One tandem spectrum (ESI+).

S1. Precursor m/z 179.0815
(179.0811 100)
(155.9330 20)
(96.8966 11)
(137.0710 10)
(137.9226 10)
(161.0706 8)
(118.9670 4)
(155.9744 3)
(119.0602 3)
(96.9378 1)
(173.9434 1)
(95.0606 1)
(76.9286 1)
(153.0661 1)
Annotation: Tentative composition C9H11N2O2+. Observed at 0.3 min.

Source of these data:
Mass spectrometer: Q Exactive Plus
Run details: state: CA; method: C18 reverse phase, positive mode, Q Exactive Plus; setting: city: Ladera Ranch; material: backyard soil; extract: methanol/dichloromethane/ethyl acetate/acetonitrile 1:1:1:1
Data set: Universtiy of Oklahoma USA soils 2019
Keywords: soil, citizen science
